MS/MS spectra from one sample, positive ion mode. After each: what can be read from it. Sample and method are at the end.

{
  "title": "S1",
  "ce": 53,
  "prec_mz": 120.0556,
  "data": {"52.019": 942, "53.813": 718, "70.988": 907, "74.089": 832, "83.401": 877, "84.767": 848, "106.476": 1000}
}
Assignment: Best ion formula, uncertain: C6H6N3+. Much of the strong signal is not assigned to this ion. Eluted at 1801 s.

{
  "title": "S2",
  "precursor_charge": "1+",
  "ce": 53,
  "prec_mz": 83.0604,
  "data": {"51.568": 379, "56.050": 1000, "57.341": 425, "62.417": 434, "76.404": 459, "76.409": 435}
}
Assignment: Composition C4H7N2+; not identified further. A better scan would help confirm this. Much of the strong signal is not assigned to this ion. Eluted at 1803 s.

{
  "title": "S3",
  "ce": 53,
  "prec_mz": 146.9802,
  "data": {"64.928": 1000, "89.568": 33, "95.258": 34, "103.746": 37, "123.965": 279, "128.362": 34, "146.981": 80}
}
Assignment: Reads as inorganic or metal-containing ion. (p = 0.80). Eluted at 1804 s.

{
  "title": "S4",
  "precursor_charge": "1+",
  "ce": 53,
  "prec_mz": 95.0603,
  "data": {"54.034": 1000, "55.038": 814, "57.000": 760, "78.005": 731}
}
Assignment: Best ion formula, uncertain: C5H7N2+. Much of the strong signal is not assigned to this ion. Eluted at 1804 s.

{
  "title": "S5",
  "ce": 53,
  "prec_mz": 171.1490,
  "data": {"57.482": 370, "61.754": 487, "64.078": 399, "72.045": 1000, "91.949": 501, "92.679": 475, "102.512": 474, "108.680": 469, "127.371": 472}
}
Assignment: Best ion formula, uncertain: C9H19N2O+. Much of the strong signal is not assigned to this ion. Eluted at 1804 s.

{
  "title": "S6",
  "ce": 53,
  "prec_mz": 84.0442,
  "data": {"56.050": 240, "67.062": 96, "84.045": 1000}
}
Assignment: Ion C4H6NO+, likely [M+H]+ of C4H5NO; structure open. A better scan would help confirm this. (p = 0.80) The spectrum may be mixed. Eluted at 1804 s.
Peaks: 56.050 C3H6N+ (loss of CO); 84.045 C4H6NO+ (precursor)

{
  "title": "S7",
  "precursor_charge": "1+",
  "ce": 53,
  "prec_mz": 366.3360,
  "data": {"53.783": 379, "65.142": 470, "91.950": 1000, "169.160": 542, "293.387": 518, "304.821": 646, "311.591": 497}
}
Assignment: Composition C23H44NO2+; not identified further. A better scan would help confirm this. Much of the strong signal is not assigned to this ion. Eluted at 1804 s.

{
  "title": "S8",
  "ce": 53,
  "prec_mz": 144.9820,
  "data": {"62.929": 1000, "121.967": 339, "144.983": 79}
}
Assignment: Reads as inorganic or metal-containing ion. A better scan would help confirm this. (p = 0.78). Eluted at 1807 s.

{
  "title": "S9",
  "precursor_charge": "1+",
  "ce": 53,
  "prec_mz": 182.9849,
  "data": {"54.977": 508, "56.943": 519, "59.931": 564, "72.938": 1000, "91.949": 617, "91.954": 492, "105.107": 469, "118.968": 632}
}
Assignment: Reads as inorganic or metal-containing ion. (p = 0.80). Eluted at 1807 s.

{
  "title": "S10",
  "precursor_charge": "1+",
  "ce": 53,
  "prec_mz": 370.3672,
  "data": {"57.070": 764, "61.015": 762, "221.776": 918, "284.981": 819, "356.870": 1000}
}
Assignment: Composition C23H48NO2+; not identified further. A better scan would help confirm this. Much of the strong signal is not assigned to this ion. Eluted at 1807 s.

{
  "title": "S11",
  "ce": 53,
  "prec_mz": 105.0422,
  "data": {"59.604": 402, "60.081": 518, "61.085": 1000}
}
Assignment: Best ion formula, uncertain: C4H6N2Na+. This ion alone may not settle the call. Eluted at 1807 s.

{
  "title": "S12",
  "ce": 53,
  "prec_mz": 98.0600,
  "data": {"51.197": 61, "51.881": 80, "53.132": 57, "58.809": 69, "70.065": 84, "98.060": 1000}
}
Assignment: Composition C5H8NO+; not identified further. A better scan would help confirm this. Eluted at 1808 s.

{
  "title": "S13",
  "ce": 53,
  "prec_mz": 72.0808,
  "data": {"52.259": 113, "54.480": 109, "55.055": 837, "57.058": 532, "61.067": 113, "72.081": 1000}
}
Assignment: Ion C4H10N+, likely [M+H]+ of C4H9N; structure open. (p = 0.90). Eluted at 1808 s.
Possible structures for C4H9N [M+H]+ (probability): 0.14 Pyrrolidine, C1CCNC1; 0.04 N-methylprop-1-en-2-amine, C=C(C)NC; 0.82 other
Peaks: 55.055 C4H7+ (loss of NH3); 72.081 C4H10N+ (precursor)

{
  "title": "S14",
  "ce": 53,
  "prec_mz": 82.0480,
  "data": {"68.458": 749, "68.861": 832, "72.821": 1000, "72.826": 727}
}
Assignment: Composition C4H5N2+; not identified further. What was isolated is the M+1 isotope of that ion. Eluted at 1811 s.

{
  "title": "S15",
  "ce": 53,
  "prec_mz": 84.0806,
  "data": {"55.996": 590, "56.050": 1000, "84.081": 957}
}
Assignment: Ion C5H10N+, likely [M+H]+ of C5H9N; structure open. A better scan would help confirm this. (p = 0.71) The spectrum may be mixed. Eluted at 1811 s.
Possible structures for C5H9N [M+H]+ (probability): 0.29 Pentanenitrile, CCCCC#N; 0.05 2-Methylbutyronitrile, CCC(C)C#N; 0.04 1-methyl-1-azaspiro[2.2]pentane, CN1CC12CC2; 0.62 other
Peaks: 56.050 C3H6N+ (loss of C2H4); 84.081 C5H10N+ (precursor)

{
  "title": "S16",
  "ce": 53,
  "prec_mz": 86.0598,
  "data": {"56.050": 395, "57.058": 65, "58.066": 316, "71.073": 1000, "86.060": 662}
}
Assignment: Ion C4H8NO+, likely [M+H]+ of C4H7NO; structure open. The spectrum may be mixed. Eluted at 1811 s.

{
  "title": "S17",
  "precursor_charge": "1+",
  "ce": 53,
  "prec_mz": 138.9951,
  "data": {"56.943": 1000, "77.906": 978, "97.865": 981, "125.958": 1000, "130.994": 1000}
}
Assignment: Reads as inorganic or metal-containing ion. (p = 0.65) The spectrum may be mixed. Eluted at 1811 s.

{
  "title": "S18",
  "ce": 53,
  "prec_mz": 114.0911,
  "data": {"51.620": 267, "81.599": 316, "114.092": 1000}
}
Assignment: Composition C6H12NO+; not identified further. A better scan would help confirm this. The spectrum may be mixed. Eluted at 1811 s.

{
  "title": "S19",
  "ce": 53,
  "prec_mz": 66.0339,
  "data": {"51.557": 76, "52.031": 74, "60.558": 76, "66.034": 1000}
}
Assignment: Best ion formula, uncertain: C4H4N+. This ion alone may not settle the call. Eluted at 1811 s.

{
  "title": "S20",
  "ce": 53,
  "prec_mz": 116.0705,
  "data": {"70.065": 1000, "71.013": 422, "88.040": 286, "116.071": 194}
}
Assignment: Tentatively Proline, O=C(O)C1CCCN1 (C5H9NO2, [M+H]+). Class: Carboxylic acids and derivatives. (p = 0.59). Eluted at 1814 s.
Possible structures for C5H9NO2 [M+H]+ (probability): 0.59 Proline, O=C(O)C1CCCN1; 0.41 other
Peaks: 70.065 C4H8N+ (loss of CH2O2); 71.013 C3H3O2+ (loss of C2H7N); 88.040 C3H6NO2+ (loss of C2H4); 116.071 C5H10NO2+ (precursor)

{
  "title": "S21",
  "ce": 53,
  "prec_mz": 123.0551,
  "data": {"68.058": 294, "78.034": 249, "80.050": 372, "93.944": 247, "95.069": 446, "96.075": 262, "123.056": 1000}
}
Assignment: Composition C6H7N2O+; not identified further. The spectrum may be mixed. Eluted at 1815 s.

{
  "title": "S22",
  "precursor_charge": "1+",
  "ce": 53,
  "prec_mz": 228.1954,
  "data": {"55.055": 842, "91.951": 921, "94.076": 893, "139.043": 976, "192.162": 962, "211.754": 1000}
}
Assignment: Best ion formula, uncertain: C13H26NO2+. Much of the strong signal is not assigned to this ion. Eluted at 1815 s.

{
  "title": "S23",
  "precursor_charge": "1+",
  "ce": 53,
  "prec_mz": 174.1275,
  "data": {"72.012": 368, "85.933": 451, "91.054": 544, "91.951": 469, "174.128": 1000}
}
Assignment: Composition C12H16N+; not identified further. Eluted at 1815 s.

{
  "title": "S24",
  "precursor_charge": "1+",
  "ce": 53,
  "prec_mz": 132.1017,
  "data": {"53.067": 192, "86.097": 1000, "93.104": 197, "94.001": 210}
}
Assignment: Ion C6H14NO2+, likely [M+H]+ of C6H13NO2; structure open. Class: Carboxylic acids and derivatives. (p = 0.77). Eluted at 1818 s.
Possible structures for C6H13NO2 [M+H]+ (probability): 0.29 Isoleucine, CCC(C)C(N)C(=O)O; 0.05 Leucine, CC(C)CC(N)C(=O)O; 0.66 other
Peaks: 86.097 C5H12N+ (loss of CH2O2)

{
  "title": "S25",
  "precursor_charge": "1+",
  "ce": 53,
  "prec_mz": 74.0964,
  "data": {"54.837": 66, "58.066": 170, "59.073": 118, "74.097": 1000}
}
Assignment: Composition C4H12N+; not identified further. Class: Organonitrogen compounds. (p = 1.00). Eluted at 1818 s.
Possible structures (probability): 0.30 Tetramethylammonium, C[N+](C)(C)C as [M]+; 0.09 N,N-Dimethylethylamine, CCN(C)C as [M+H]+; 0.61 other
Peaks: 58.066 C3H8N+ (loss of CH4); 74.097 C4H12N+ (precursor)

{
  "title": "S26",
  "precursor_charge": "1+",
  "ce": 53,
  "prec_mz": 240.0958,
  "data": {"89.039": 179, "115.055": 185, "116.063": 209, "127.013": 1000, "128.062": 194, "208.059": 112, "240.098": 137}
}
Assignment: Composition C13H17ClNO+; not identified further. What was isolated is the M+2 isotope of that ion. Eluted at 1818 s.

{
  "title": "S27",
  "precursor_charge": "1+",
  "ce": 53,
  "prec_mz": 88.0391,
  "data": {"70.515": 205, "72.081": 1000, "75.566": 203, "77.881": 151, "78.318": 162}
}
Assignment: Best ion formula, uncertain: C3H6NO2+. A better scan would help confirm this. Much of the strong signal is not assigned to this ion. Eluted at 1821 s.

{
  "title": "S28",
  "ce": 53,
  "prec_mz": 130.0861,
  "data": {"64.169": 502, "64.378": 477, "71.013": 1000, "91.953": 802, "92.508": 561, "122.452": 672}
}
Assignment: Composition C6H12NO2+; not identified further. A better scan would help confirm this. Much of the strong signal is not assigned to this ion. Eluted at 1821 s.

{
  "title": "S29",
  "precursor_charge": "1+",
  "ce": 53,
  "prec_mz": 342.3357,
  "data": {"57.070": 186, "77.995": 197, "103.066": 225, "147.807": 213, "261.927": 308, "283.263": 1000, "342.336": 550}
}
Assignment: Best ion formula, uncertain: C21H44NO2+. (p = 0.90). Eluted at 1821 s.
Peaks: 57.070 C4H9+; 283.263 C18H35O2+ (loss of C3H9N); 342.336 C21H44NO2+ (precursor)

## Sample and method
Species: Rattus norvegicus
Acquired on: Thermo Q Exactive Orbitrap
Preparation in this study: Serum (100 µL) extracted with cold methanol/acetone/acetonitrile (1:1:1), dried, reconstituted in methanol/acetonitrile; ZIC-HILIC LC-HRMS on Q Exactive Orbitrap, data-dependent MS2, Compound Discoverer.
Material: serum
Health: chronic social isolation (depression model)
Time: 3 weeks treatment
Treatment: vehicle (saline)
This injection: group: Chronic social isolation
Project: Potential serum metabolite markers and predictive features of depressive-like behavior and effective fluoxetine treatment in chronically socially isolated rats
